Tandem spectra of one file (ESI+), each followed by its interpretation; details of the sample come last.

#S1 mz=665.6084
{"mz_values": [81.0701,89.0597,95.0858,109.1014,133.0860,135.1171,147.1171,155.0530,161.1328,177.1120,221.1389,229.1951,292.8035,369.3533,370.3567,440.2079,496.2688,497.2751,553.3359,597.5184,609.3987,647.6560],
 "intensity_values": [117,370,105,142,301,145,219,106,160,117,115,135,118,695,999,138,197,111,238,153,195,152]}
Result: Tentative composition C45H78NO2+. What was isolated is the M+1 isotope of that ion. The spectrum may be mixed. tR 10.5 min. Collision energy 35.

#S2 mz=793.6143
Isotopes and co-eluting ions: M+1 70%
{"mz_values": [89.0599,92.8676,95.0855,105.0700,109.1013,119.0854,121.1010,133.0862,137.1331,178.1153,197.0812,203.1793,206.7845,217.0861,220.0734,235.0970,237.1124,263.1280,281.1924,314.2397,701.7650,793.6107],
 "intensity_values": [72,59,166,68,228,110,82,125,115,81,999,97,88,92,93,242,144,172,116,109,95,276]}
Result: Fragments with one fitting formula: 137.1331 C10H17+, 121.1010 C9H13+, 119.0854 C9H11+, 109.1013 C8H13+, 105.0700 C8H9+, 95.0855 C7H11+, 89.0599 C4H9O2+. No confident formula. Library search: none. tR 10.5 min. Collision energy 35.

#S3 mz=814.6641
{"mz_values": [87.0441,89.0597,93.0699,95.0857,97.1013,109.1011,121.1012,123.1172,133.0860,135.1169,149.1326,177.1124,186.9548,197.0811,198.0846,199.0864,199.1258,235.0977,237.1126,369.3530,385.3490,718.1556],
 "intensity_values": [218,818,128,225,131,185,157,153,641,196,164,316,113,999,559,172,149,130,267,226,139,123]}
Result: Fragments with one fitting formula: 149.1326 C11H17+, 135.1169 C10H15+, 123.1172 C9H15+, 121.1012 C9H13+, 109.1011 C8H13+, 95.0857 C7H11+, 89.0597 C4H9O2+, 87.0441 C4H7O2+. Possible markers: 89.0597 (polyethylene glycol unit). No confident formula. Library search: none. The spectrum may be mixed. tR 10.6 min. Collision energy 35.

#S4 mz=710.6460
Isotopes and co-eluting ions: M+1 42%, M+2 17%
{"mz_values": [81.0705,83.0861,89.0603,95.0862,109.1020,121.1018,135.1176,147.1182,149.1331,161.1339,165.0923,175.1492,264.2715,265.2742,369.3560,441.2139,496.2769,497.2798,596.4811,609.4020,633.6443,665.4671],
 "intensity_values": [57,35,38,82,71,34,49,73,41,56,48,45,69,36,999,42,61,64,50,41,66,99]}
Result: Tentative composition C47H84NO3+. A better scan would help confirm this. Some main peaks are unassigned, so the spectrum may be mixed. tR 10.5 min. Collision energy 35.

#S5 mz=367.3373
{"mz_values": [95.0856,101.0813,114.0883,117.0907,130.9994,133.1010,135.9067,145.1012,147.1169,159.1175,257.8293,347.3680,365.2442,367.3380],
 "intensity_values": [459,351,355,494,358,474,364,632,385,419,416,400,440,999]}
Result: Ion formula C27H43+; adduct and structure open. A better scan would help confirm this. The spectrum may be mixed. tR 10.4 min. Collision energy 35.

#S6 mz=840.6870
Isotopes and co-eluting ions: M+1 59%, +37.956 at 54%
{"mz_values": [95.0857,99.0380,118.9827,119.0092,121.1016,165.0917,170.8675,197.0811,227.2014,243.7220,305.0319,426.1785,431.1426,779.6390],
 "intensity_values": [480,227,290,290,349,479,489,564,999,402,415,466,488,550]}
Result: Fragments with one fitting formula: 165.0917 C10H13O2+, 121.1016 C9H13+, 95.0857 C7H11+. No confident formula. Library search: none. tR 10.5 min. Collision energy 35.

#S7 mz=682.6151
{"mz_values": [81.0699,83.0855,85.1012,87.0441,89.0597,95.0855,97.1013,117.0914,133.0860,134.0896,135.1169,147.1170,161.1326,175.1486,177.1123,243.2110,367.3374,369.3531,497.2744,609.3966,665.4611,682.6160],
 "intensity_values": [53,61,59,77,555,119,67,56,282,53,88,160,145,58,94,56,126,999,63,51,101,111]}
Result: Likely the lipid CE 18:2;O (C45H76O3, [M+NH4]+). The spectrum may be mixed. tR 10.6 min. Collision energy 35.

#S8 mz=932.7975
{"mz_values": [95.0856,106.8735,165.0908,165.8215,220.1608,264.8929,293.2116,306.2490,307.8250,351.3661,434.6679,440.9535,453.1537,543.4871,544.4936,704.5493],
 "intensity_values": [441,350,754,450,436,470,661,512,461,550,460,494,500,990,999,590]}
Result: Tentative composition C57H106NO8+. A better scan would help confirm this. tR 10.5 min. Collision energy 35.

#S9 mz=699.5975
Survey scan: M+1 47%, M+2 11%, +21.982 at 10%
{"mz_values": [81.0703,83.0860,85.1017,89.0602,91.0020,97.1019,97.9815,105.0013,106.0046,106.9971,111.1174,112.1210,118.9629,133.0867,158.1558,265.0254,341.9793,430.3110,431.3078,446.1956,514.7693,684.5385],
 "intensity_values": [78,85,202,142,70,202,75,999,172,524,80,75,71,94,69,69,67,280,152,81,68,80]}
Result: Fragments with one fitting formula: 111.1174 C8H15+, 89.0602 C4H9O2+, 85.1017 C6H13+, 83.0860 C6H11+, 81.0703 C6H9+. No confident formula. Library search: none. tR 10.5 min. Collision energy 35.

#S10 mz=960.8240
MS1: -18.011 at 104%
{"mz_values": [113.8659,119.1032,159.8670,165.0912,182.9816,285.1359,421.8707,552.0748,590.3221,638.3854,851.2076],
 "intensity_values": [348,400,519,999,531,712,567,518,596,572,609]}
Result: Tentative composition C59H110NO8+. A better scan would help confirm this. Some main peaks are unassigned, so the spectrum may be mixed. tR 10.5 min. Collision energy 35.

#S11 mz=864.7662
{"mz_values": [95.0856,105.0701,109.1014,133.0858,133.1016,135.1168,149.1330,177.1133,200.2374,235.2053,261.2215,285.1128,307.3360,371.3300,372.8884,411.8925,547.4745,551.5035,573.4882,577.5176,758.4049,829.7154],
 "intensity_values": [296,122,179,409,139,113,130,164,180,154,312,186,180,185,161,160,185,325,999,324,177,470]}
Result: Ion formula C53H102NO7+; adduct and structure open. Class: Glycerolipids. A better scan would help confirm this. The spectrum may be mixed. tR 10.5 min. Collision energy 35.

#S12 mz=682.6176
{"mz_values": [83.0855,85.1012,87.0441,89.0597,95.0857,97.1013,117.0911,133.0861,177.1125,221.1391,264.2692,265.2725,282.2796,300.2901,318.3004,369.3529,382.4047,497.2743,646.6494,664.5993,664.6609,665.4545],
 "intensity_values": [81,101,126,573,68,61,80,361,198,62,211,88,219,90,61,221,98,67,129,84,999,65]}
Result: Tentative composition C45H80NO3+. Class: Steroids and steroid derivatives. A better scan would help confirm this. The spectrum may be mixed. tR 10.5 min. Collision energy 35.

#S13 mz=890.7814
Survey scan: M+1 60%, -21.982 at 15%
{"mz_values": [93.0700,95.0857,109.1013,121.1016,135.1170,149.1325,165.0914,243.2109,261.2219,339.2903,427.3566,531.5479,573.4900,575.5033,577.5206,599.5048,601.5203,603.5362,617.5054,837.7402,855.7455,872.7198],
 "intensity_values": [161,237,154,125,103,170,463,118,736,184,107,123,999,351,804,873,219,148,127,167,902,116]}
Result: Likely formula C55H100O7 ([M+NH4]+, ion C55H104NO7+). Class: Glycerolipids. tR 10.5 min. Collision energy 35.

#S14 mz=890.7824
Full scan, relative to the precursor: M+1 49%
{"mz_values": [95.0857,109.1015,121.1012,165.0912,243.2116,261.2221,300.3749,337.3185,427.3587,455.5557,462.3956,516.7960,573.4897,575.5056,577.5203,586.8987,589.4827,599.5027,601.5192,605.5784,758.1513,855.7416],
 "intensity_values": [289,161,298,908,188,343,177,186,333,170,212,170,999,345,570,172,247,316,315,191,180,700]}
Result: Ion formula C55H104NO7+; adduct and structure open. Class: Glycerolipids. A better scan would help confirm this. tR 10.4 min. Collision energy 35.

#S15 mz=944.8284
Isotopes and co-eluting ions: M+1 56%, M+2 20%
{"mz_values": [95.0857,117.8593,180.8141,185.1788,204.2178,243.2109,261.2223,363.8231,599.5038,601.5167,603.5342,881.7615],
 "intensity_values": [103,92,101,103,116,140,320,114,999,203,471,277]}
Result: Likely formula C59H106O7 ([M+NH4]+, ion C59H110NO7+). Class: Glycerolipids. tR 10.6 min. Collision energy 35.

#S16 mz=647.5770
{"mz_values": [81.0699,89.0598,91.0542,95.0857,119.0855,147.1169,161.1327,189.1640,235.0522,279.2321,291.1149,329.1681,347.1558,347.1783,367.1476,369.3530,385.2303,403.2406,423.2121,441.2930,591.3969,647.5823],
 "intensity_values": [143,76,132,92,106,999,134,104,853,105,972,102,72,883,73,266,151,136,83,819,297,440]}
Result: Tentative composition C45H75O2+. A better scan would help confirm this. The spectrum may be mixed. tR 10.5 min. Collision energy 35.

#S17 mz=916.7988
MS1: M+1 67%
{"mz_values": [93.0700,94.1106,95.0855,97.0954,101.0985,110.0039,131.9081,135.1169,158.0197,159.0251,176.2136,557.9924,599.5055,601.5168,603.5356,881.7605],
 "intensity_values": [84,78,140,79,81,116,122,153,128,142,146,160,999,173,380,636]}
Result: Mass differences fit H2O + NH3 to 881.7605. Tentative composition C57H106NO7+. tR 10.5 min. Collision energy 35.

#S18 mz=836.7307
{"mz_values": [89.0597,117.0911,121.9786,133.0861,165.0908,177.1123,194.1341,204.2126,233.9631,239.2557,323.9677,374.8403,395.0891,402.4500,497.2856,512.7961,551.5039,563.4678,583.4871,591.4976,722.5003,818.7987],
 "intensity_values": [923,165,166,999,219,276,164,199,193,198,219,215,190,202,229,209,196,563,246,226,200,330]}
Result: Fragments with one fitting formula: 117.0911 C6H13O2+, 89.0597 C4H9O2+. Possible markers: 89.0597 (polyethylene glycol unit). No confident formula. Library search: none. The spectrum may be mixed. tR 10.5 min. Collision energy 35.

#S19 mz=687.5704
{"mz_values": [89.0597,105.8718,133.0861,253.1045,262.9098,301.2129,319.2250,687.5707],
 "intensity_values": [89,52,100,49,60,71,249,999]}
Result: Tentative composition C45H76NaO3+. The spectrum may be mixed. tR 10.5 min. Collision energy 35.

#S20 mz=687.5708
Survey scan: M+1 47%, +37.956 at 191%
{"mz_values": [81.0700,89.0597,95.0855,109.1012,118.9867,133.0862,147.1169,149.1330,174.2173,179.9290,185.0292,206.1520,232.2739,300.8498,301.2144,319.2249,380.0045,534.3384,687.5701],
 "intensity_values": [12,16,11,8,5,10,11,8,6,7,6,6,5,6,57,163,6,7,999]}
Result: Likely formula C45H76O3 ([M+Na]+, ion C45H76NaO3+). tR 10.6 min. Collision energy 35.

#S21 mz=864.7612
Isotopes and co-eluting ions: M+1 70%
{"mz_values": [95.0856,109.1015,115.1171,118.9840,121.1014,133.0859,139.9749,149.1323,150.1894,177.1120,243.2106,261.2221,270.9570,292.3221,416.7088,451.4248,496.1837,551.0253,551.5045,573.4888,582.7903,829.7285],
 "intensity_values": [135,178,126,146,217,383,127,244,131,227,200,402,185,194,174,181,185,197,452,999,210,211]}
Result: Tentative composition C53H100NO7+. tR 10.6 min. Collision energy 35.

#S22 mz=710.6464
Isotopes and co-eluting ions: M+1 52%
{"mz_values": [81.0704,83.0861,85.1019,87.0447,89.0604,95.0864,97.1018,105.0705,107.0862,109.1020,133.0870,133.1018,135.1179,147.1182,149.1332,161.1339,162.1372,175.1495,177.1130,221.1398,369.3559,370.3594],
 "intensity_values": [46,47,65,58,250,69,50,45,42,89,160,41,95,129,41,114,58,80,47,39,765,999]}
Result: Tentative composition C47H84NO3+. tR 10.6 min. Collision energy 35.

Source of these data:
Organism: Homo sapiens
Mass spectrometer: Obitrap ID-X Tribrid
Method: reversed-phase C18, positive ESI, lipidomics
Clinical group: deceased body donor
Decomposition stage: Skeletonised
Material: tibial bone
Time: 219 days post-mortem
Dataset: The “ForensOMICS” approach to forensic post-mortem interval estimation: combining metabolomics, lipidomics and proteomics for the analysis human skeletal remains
